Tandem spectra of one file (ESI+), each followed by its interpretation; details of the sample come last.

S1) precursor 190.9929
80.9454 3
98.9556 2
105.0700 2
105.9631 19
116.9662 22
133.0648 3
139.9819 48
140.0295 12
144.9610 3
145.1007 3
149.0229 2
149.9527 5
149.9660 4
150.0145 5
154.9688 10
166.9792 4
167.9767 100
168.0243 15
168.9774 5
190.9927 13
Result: Likely inorganic or metal-containing ion. RT = 299 s

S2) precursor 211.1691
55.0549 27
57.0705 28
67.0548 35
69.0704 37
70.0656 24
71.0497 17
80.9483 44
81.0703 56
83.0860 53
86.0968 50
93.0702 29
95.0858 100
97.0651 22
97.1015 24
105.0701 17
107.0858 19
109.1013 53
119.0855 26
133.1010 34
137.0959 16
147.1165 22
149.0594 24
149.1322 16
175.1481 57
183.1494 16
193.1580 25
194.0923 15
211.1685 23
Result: Losses from the precursor: H2O to 193.1580, 2 H2O to 175.1481. Low-mass fragments fit 149.1322 C11H17+, 109.1013 C8H13+, 107.0858 C8H11+, 97.1015 C7H13+, 97.0651 C6H9O+, 95.0858 C7H11+, 93.0702 C7H9+, 83.0860 C6H11+, 81.0703 C6H9+, 71.0497 C4H7O+, 69.0704 C5H9+, 67.0548 C5H7+, 57.0705 C4H9+, 55.0549 C4H7+. No confident formula. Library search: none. RT = 300 s

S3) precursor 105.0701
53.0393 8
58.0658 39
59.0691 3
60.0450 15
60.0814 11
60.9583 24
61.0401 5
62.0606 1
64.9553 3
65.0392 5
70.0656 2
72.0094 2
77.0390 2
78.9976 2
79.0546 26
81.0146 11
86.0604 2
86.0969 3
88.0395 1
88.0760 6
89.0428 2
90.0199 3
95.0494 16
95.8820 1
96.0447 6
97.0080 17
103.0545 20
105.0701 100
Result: Tentative composition C8H9+. This scan alone may not settle the call. RT = 301 s

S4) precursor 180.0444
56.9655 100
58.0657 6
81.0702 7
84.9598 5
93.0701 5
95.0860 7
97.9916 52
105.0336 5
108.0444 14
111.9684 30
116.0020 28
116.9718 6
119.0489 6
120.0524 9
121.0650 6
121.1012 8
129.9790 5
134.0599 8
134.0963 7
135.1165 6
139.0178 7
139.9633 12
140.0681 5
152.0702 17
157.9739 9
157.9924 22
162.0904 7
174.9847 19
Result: Low-mass fragments fit 58.0657 C3H8N+. No confident formula. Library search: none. RT = 302 s

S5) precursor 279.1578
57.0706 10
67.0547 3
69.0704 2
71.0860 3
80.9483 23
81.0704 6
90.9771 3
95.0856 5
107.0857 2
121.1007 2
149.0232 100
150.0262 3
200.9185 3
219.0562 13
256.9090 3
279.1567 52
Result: Low-mass fragments fit 81.0704 C6H9+, 57.0706 C4H9+. Candidate ion formulas, none certain: C16H23O4+ (65% of fragment height). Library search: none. RT = 303 s

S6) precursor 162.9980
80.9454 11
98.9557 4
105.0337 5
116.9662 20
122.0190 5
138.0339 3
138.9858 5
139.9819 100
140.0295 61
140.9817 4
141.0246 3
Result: Likely inorganic or metal-containing ion. RT = 305 s

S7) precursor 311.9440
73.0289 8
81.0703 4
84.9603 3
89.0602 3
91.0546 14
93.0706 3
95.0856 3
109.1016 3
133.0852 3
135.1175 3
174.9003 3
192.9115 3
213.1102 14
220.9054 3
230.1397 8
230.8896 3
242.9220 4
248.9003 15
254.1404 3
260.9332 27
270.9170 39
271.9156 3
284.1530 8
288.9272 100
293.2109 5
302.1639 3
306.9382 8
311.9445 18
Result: Likely inorganic or metal-containing ion. RT = 305 s

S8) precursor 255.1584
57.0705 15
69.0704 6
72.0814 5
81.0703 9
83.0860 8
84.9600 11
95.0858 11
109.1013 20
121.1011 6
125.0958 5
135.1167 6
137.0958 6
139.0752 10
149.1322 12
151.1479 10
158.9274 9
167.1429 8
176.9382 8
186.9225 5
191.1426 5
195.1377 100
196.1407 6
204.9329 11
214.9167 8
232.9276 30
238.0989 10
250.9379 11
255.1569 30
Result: C14H23O4+; most likely C14H22O4 as [M+H]+. No structure assigned. RT = 307 s.
Fragment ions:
255.1569: C14H23O4+ (precursor)
195.1377: C12H19O2+ (loss of C2H4O2)
191.1426: C13H19O+ (loss of CH2O2 + H2O)
167.1429: C11H19O+ (loss of C3H4O3)
151.1479: C11H19+ (loss of C3H4O4)
149.1322: C11H17+ (loss of C3H6O4)
139.0752: C8H11O2+ (loss of C6H12O2)
137.0958: C9H13O+ (loss of C5H10O3)
135.1167: C10H15+ (loss of C4H8O4)
125.0958: C8H13O+ (loss of C6H10O3)
121.1011: C9H13+ (loss of C5H10O4)
109.1013: C8H13+ (loss of C6H10O4)
95.0858: C7H11+ (loss of C7H12O4)
83.0860: C6H11+ (loss of C8H12O4)
81.0703: C6H9+ (loss of C8H14O4)
69.0704: C5H9+ (loss of C9H14O4)
57.0705: C4H9+ (loss of C10H14O4)

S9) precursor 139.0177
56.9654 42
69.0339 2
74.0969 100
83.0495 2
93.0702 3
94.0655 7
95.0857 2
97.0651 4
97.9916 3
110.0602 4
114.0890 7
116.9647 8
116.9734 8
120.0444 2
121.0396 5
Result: No confident formula. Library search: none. RT = 308 s

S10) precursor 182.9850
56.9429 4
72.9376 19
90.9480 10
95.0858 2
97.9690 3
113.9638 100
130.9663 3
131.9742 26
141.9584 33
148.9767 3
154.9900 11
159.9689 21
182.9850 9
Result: Likely inorganic or metal-containing ion. RT = 308 s

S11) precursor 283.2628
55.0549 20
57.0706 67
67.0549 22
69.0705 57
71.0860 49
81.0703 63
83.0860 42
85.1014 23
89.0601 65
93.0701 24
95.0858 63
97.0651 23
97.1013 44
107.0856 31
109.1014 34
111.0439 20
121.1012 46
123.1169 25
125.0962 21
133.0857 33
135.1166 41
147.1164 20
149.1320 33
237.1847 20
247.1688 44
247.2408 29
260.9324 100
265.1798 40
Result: The ion is C18H35O2+. Class: Fatty Acyls. RT = 309 s.
Fragment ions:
149.1320: C11H17+ (loss of C7H18O2)
147.1164: C11H15+ (loss of C7H20O2)
135.1166: C10H15+ (loss of C8H20O2)
125.0962: C8H13O+ (loss of C10H22O)
123.1169: C9H15+ (loss of C9H20O2)
121.1012: C9H13+ (loss of C9H22O2)
109.1014: C8H13+ (loss of C10H22O2)
107.0856: C8H11+ (loss of C10H24O2)
97.1013: C7H13+ (loss of C11H22O2)
97.0651: C6H9O+ (loss of C12H26O)
95.0858: C7H11+ (loss of C11H24O2)
93.0701: C7H9+ (loss of C11H26O2)
85.1014: C6H13+ (loss of C12H22O2)
83.0860: C6H11+
81.0703: C6H9+
71.0860: C5H11+
69.0705: C5H9+
67.0549: C5H7+
57.0706: C4H9+
55.0549: C4H7+

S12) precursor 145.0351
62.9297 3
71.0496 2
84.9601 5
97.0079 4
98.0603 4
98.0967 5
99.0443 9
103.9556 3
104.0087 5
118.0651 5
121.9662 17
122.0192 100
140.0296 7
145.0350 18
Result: No confident formula. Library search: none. RT = 309 s

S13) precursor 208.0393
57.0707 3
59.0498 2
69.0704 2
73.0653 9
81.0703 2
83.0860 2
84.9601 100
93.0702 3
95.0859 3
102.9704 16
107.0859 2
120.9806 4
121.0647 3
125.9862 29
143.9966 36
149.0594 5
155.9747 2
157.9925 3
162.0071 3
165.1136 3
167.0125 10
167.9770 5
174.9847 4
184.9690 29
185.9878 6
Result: Likely calcium adduct ion: CaC7H10N3O2+. RT = 311 s

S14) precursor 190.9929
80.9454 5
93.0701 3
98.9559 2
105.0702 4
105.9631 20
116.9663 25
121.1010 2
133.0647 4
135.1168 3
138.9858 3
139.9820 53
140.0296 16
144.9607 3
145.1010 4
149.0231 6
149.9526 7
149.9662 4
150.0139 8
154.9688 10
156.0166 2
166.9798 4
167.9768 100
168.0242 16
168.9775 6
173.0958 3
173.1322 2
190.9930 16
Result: Likely inorganic or metal-containing ion. RT = 311 s

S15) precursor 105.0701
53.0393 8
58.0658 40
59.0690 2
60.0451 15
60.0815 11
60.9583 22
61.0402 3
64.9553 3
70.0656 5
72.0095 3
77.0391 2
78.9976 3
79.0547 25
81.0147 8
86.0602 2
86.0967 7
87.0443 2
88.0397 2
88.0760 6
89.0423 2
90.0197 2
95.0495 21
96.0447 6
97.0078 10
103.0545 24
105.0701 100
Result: Low-mass fragments fit 103.0545 C8H7+, 79.0547 C6H7+, 53.0393 C4H5+. No confident formula. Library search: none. RT = 312 s

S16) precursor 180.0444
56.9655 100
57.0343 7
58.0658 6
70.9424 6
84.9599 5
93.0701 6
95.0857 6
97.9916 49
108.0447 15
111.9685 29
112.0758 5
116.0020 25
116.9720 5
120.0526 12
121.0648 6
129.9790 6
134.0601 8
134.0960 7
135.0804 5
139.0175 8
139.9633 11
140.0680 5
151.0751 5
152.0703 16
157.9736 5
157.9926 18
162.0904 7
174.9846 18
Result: Low-mass fragments fit 58.0658 C3H8N+, 57.0343 C3H5O+. No confident formula. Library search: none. RT = 313 s

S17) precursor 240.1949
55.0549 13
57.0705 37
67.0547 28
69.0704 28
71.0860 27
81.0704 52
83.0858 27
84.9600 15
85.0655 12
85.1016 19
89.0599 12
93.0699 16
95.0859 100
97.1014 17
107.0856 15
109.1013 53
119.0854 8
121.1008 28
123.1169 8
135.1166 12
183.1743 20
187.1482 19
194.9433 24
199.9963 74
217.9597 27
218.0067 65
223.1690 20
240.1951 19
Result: The ion is C14H26NO2+. This scan alone may not settle the call. RT = 314 s.
Fragment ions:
240.1951: C14H26NO2+ (precursor)
223.1690: C14H23O2+ (loss of NH3)
187.1482: C14H19+ (loss of 2 H2O + NH3)
183.1743: C12H23O+ (loss of C2H3NO)
135.1166: C10H15+ (loss of C4H11NO2)
123.1169: C9H15+ (loss of C5H11NO2)
121.1008: C9H13+ (loss of C5H13NO2)
119.0854: C9H11+ (loss of C5H15NO2)
109.1013: C8H13+ (loss of C6H13NO2)
107.0856: C8H11+ (loss of C6H15NO2)
97.1014: C7H13+ (loss of C7H13NO2)
95.0859: C7H11+ (loss of C7H15NO2)
93.0699: C7H9+ (loss of C7H17NO2)
85.1016: C6H13+ (loss of C8H13NO2)
85.0655: C5H9O+ (loss of C9H17NO)
83.0858: C6H11+ (loss of C8H15NO2)
81.0704: C6H9+ (loss of C8H17NO2)
71.0860: C5H11+ (loss of C9H15NO2)
69.0704: C5H9+ (loss of C9H17NO2)
67.0547: C5H7+ (loss of C9H19NO2)
57.0705: C4H9+ (loss of C10H17NO2)
55.0549: C4H7+ (loss of C10H19NO2)

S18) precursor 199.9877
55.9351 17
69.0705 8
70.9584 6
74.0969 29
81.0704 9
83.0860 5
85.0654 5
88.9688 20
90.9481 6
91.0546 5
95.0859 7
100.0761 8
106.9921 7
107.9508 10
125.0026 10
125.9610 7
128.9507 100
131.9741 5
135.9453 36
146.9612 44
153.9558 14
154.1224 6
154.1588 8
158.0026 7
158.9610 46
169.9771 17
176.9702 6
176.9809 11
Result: Likely inorganic or metal-containing ion. RT = 315 s

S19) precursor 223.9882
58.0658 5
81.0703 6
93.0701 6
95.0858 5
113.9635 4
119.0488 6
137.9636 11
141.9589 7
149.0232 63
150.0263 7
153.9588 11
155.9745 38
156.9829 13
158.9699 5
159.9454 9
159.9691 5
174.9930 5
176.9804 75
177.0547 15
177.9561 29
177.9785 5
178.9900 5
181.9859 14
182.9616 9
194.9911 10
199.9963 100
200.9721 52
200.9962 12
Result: Likely inorganic or metal-containing ion. RT = 315 s

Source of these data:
Mass spectrometer: Q Exactive
Run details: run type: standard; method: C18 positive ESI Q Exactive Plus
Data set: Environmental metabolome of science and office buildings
Tags: built environment
